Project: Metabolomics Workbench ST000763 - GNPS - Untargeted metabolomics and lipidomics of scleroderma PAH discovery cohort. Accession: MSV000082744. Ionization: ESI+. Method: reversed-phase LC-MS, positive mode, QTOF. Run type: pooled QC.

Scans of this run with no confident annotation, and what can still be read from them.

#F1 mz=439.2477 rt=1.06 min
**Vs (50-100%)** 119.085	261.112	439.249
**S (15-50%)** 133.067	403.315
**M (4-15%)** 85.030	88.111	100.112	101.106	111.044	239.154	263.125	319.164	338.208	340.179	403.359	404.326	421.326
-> Low-mass fragments fit 119.085 C9H11+, 100.112 C6H14N+.

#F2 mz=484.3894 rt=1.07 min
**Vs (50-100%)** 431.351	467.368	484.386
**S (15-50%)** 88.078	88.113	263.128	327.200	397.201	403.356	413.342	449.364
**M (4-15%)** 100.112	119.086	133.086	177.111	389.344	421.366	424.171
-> Low-mass fragments fit 119.086 C9H11+, 100.112 C6H14N+, 88.113 C5H14N+.

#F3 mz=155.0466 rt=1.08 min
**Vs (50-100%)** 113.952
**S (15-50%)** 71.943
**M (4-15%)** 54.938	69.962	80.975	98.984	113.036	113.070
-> Likely inorganic or metal-containing ion. Possibly formed in the source. Confidence 0.80.

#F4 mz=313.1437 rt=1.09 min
**Vs (50-100%)** 91.055 [C7H7+]	149.022 [C8H5O3+]
**S (15-50%)** 98.984	205.084	268.176	313.145 [precursor]
**M (4-15%)** 155.046	156.050	211.109	212.111	239.067	267.172
-> [M+H]+ of C19H20O4; probably Benzyl butyl phthalate, CCCCOC(=O)c1ccccc1C(=O)OCc1ccccc1 or a near isomer. Likely class: Benzene and substituted derivatives. Confidence 0.89.
Candidates for C19H20O4 [M+H]+, with the chance of each: Benzyl butyl phthalate, CCCCOC(=O)c1ccccc1C(=O)OCc1ccccc1, p=89% | other, p=11%

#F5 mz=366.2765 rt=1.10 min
**Vs (50-100%)** 100.113 [C6H14N+]	366.276 [precursor]
**S (15-50%)** 98.985 [H4O4P+]	267.171 [C12H28O4P+ (loss of C6H13N)]
**M (4-15%)** 83.087 [C6H11+]	88.113 [C5H14N+]	155.046 [C4H12O4P+]	211.109 [C8H20O4P+]
-> Ion formula probably C18H41NO4P+. Likely class: Organic phosphoric acids and derivatives. Confidence 0.69.

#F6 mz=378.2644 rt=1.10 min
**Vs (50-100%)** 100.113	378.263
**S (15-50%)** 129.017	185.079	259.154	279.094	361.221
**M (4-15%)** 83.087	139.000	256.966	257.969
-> Ion formula probably C22H36NO4+. This scan alone may not settle the call.

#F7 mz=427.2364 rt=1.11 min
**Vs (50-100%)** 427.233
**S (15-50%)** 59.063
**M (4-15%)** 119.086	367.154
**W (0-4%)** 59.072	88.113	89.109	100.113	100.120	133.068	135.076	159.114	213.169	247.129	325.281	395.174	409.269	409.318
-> Low-mass fragments fit 119.086 C9H11+, 100.113 C6H14N+, 88.113 C5H14N+.

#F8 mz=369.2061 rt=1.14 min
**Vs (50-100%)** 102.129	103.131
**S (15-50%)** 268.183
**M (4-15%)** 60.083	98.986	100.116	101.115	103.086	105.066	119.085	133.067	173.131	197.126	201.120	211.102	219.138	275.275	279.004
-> Ion formula probably C23H29O4+. This scan alone may not settle the call.

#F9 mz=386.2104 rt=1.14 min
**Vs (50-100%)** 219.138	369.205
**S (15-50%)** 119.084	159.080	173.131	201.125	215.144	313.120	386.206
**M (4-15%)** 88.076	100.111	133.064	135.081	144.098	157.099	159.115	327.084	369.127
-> Low-mass fragments fit 100.111 C6H14N+, 88.076 C4H10NO+.

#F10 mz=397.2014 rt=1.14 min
**Vs (50-100%)** 397.201 [precursor]
**S (15-50%)** 119.085 [C9H11+]	135.080 [C9H11O+]	207.101 [C12H15O3+]	263.127 [C15H19O4+]
**M (4-15%)** 101.023 [C4H5O3+]	107.086 [C8H11+]	133.064 [C9H9O+]	149.095 [C10H13O+]	199.111 [C14H15O+]
**W (0-4%)** 95.050 [C6H7O+]	129.054 [C6H9O3+]	133.101 [C10H13+]	145.101 [C11H13+]	157.100 [C12H13+]	161.095	171.116 [C13H15+]	217.122 [C14H17O2+]
-> Ion formula probably C24H29O5+. Confidence 0.58.
Candidates for C24H30O6 [M+H-H2O]+, with the chance of each: Dimethyldibenzylidene sorbitol, Cc1ccc(C2OC3COC(c4ccc(C)c(C)c4)OC3C(C(O)CO)O2)cc1C, p=10% | Cc1cc(C)cc(C2OC3COC(c4cc(C)cc(C)c4)OC3C(C(O)CO)O2)c1, p=3% | other, p=87%

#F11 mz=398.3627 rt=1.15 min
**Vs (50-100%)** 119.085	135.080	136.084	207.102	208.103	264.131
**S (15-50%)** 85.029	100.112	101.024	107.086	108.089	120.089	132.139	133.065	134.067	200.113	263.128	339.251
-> Composition C24H48NO3+; not identified further. This scan alone may not settle the call.

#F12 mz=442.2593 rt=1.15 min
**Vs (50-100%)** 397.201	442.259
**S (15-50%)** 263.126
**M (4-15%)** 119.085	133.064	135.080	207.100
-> Losses from the precursor: C2H7N to 397.201. Low-mass fragments fit 119.085 C9H11+.

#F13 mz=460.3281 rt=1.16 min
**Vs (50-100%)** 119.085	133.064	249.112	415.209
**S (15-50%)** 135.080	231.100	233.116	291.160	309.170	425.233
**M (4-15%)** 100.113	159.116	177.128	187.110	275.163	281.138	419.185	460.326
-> Low-mass fragments fit 119.085 C9H11+, 100.113 C6H14N+.

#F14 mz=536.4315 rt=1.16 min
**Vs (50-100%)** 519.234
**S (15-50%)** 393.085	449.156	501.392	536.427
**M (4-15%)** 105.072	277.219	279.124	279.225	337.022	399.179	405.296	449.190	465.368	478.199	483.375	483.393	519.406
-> Ion formula probably C32H58NO5+. This scan alone may not settle the call.

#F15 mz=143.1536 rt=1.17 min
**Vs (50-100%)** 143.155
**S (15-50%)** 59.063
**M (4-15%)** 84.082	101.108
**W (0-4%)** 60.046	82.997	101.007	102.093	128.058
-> Ion formula probably C8H19N2+. This scan alone may not settle the call.
